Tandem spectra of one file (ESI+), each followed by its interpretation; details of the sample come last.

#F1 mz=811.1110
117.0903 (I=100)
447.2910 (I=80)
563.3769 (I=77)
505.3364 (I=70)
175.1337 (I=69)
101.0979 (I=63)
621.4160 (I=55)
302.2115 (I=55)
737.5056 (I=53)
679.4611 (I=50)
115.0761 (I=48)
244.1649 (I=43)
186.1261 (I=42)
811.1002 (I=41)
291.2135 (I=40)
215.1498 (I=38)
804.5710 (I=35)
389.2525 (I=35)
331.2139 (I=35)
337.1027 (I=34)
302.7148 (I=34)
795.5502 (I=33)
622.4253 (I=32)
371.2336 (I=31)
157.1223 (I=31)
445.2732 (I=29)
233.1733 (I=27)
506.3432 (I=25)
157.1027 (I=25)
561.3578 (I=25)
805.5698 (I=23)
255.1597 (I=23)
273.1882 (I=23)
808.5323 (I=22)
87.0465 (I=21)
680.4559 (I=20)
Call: Fragments with one fitting formula: 157.1223 C9H17O2+, 115.0761 C6H11O2+. RT 8.8 min.

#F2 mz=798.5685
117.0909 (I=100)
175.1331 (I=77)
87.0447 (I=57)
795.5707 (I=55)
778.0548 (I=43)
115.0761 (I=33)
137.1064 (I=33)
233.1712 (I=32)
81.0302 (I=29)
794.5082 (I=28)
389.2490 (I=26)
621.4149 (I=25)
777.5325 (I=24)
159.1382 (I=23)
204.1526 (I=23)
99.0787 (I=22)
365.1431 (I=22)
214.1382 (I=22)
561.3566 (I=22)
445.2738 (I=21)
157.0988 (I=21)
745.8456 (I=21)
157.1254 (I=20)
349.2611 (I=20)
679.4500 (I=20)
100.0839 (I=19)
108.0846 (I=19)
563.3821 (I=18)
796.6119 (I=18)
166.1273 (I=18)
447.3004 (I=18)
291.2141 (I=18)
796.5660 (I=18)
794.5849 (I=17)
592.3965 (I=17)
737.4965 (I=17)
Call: Fragments with one fitting formula: 159.1382 C9H19O2+, 137.1064 C8H13N2+, 115.0761 C6H11O2+, 87.0447 C4H7O2+. RT 8.8 min.

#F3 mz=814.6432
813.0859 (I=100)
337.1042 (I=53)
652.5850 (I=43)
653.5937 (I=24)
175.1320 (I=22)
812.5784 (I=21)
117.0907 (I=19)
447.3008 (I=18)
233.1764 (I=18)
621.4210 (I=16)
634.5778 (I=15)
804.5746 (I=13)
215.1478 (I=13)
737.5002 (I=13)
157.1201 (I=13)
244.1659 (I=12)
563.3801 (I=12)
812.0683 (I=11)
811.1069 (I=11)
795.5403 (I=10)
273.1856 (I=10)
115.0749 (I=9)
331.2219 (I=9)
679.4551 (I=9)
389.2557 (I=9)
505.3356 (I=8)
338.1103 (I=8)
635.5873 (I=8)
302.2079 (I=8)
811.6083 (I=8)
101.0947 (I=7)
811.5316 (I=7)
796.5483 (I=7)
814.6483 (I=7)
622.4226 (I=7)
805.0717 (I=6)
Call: Ion formula probably C46H88NO10+. RT 8.8 min.

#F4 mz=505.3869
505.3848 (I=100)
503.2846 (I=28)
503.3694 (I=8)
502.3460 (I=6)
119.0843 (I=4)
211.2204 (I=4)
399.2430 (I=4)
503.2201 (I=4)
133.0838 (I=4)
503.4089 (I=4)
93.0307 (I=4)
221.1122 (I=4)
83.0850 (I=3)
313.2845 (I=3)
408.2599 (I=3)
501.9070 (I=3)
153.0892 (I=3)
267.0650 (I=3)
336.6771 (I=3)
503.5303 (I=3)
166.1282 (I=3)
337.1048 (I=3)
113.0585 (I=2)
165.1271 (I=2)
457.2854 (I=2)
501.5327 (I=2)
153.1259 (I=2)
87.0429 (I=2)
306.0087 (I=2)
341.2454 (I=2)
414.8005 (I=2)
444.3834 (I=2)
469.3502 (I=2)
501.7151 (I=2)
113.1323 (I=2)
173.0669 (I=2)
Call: Fragments with one fitting formula: 113.1323 C8H17+, 83.0850 C6H11+. RT 8.8 min.

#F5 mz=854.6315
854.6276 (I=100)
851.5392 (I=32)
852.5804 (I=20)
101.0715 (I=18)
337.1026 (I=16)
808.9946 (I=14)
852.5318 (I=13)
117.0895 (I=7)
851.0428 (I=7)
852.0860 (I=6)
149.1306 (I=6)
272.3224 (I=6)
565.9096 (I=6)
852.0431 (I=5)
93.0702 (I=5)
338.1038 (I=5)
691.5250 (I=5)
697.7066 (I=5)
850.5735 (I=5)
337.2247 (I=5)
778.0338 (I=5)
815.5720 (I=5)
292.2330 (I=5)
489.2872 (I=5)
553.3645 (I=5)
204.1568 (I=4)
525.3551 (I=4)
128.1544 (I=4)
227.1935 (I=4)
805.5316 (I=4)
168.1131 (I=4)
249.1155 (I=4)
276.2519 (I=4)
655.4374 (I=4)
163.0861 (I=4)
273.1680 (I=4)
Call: Ion formula probably C46H89NNaO11+. Another ion of the same compound would help confirm this. RT 8.8 min.

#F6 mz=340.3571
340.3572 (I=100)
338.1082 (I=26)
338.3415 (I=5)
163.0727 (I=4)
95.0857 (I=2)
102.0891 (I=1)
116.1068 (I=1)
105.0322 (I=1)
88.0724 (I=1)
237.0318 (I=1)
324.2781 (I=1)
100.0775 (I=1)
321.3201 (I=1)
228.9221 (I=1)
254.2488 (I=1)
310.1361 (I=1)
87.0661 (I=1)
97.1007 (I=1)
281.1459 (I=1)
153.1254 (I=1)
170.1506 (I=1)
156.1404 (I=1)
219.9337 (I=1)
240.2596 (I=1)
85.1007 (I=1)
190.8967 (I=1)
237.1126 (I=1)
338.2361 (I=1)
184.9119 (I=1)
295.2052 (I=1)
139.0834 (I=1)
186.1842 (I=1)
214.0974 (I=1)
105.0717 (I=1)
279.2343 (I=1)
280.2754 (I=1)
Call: Ion formula probably C22H46NO+. RT 8.9 min.

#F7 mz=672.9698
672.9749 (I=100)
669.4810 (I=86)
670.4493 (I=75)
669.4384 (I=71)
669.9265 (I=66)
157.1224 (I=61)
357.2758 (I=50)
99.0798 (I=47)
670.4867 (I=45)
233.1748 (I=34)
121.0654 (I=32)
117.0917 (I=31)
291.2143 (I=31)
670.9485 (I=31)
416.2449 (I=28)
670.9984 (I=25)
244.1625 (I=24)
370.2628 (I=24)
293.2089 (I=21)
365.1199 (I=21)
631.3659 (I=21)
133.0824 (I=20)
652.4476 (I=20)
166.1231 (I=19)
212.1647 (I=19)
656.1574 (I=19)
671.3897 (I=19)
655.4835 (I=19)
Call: Fragments with one fitting formula: 166.1231 C10H16NO+, 157.1224 C9H17O2+, 121.0654 C8H9O+, 117.0917 C6H13O2+. RT 8.8 min.

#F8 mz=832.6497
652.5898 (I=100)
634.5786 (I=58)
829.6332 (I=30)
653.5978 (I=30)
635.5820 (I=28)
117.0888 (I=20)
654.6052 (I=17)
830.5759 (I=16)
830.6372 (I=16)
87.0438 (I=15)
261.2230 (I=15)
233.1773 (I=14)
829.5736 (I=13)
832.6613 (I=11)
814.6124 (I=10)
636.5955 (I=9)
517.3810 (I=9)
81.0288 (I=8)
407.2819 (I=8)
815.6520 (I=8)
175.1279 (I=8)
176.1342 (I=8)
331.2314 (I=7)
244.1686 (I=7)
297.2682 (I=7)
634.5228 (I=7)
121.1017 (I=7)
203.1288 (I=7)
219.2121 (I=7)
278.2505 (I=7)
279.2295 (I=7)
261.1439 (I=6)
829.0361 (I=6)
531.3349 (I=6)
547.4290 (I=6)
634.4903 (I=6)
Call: Ion formula probably C46H90NO11+. RT 8.8 min.
Peak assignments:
m/z 654.6052 C40H80NO5+
m/z 652.5898 C40H78NO5+
m/z 634.5786 C40H76NO4+
m/z 634.5228 C35H72NO8+
m/z 634.4903 C34H68NO9+
m/z 244.1686 C16H22NO+
m/z 233.1773 C15H23NO+•
m/z 121.1017 C9H13+
m/z 87.0438 C4H7O2+

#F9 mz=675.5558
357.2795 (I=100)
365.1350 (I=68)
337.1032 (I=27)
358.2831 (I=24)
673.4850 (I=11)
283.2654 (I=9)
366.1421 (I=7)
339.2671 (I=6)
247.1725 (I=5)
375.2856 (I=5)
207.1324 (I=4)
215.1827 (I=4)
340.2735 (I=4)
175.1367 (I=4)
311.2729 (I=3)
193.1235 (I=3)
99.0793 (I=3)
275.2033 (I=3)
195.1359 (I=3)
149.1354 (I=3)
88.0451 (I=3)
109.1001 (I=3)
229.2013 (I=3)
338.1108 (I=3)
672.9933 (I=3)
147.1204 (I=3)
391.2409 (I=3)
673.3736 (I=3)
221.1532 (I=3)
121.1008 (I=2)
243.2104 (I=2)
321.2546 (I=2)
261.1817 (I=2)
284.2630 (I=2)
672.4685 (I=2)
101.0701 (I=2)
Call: Ion formula probably C42H75O6+. A better scan would help confirm this. RT 8.9 min.

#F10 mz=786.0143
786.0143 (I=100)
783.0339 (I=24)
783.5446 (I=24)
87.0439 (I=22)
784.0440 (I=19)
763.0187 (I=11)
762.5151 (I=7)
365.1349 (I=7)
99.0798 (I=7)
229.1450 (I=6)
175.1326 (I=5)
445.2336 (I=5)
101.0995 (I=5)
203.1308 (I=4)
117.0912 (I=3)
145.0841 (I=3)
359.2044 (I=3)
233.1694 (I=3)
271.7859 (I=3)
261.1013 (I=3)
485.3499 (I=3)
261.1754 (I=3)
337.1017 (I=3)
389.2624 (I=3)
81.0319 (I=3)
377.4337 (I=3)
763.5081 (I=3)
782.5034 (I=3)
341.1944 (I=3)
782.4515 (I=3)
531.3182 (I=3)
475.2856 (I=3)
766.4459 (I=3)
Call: Fragments with one fitting formula: 117.0912 C6H13O2+, 87.0439 C4H7O2+. RT 8.9 min.

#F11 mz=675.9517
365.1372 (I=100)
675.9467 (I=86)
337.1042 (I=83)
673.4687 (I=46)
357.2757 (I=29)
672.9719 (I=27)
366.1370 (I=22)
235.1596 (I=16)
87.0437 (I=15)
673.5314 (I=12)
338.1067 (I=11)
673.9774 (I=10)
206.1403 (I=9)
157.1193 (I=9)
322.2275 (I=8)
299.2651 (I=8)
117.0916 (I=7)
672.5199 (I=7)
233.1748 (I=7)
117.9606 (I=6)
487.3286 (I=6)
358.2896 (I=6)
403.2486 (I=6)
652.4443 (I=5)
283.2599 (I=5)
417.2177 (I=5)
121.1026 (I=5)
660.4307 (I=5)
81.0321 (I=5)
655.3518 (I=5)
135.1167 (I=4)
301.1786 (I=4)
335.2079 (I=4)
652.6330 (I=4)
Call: Fragments with one fitting formula: 117.0916 C6H13O2+, 87.0437 C4H7O2+. RT 8.8 min.

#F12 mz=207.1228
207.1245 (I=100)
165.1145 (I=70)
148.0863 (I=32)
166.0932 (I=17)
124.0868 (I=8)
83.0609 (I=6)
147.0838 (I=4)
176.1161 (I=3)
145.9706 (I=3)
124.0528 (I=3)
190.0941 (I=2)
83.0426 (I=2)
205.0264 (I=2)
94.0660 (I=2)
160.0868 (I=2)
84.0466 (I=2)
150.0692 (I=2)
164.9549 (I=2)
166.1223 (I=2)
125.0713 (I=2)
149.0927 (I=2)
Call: Ion formula C10H15N4O+; adduct and structure open. A better scan would help confirm this. RT 8.8 min.

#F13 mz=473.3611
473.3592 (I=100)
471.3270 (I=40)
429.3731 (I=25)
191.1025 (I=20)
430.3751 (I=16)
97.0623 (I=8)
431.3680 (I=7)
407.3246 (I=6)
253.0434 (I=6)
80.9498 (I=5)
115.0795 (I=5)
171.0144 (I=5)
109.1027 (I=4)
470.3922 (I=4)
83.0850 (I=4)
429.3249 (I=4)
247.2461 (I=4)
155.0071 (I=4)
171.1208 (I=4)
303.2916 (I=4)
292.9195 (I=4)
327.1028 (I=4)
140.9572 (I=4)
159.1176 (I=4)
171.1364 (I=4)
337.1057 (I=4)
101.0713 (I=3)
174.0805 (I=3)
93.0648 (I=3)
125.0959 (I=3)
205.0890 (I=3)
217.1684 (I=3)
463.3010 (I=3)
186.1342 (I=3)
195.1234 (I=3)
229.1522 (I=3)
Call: Ion formula probably C30H49O4+. A better scan would help confirm this. RT 8.8 min.

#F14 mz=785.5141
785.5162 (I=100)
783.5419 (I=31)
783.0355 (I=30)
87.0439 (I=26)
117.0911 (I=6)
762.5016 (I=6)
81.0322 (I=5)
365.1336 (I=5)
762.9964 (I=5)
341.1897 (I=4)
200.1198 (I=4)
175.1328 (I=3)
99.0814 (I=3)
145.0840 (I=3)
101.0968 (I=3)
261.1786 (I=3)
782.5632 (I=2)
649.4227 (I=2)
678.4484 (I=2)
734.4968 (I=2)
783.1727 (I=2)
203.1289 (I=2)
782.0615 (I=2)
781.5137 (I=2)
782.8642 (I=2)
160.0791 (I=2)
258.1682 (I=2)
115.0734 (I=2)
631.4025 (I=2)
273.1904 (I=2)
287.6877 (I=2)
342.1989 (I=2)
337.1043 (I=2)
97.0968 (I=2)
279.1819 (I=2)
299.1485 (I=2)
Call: Fragments with one fitting formula: 117.0911 C6H13O2+, 101.0968 C6H13O+, 87.0439 C4H7O2+. RT 8.9 min.

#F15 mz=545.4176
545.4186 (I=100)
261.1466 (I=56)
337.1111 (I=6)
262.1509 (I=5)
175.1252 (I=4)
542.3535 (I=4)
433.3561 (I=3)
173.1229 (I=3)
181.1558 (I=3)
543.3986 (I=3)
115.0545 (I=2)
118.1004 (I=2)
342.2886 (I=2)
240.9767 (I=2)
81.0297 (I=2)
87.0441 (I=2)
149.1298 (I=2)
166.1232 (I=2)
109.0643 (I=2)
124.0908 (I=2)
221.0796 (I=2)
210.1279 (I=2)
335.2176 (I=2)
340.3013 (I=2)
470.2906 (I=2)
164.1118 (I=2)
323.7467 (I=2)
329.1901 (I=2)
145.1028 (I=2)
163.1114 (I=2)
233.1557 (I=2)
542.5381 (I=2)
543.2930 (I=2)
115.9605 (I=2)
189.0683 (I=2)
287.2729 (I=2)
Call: Ion formula probably C34H57O5+. A better scan would help confirm this. RT 8.9 min.

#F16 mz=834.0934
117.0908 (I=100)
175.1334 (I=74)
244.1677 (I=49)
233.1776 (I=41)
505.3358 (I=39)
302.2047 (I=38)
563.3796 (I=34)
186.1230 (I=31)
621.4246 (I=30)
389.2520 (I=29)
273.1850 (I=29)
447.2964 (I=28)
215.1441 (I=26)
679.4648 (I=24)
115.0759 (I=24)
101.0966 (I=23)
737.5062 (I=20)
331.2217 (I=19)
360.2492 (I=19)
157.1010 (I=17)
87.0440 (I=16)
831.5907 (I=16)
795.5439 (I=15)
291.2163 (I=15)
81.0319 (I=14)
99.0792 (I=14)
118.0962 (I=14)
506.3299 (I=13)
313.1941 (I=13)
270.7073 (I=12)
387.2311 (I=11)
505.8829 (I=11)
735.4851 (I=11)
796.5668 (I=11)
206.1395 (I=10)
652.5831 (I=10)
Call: Fragments with one fitting formula: 157.1010 C12H13+, 115.0759 C6H11O2+, 101.0966 C6H13O+, 87.0440 C4H7O2+. RT 8.9 min.

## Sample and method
Source: Homo sapiens
Acquired on: maXis
Study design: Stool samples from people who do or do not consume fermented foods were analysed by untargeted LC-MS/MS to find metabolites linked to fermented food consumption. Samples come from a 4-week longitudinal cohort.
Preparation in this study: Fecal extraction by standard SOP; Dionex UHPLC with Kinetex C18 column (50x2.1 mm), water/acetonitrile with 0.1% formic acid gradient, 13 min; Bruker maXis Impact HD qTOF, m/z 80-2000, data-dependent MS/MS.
Material: feces
Data set: Danone fermentation study
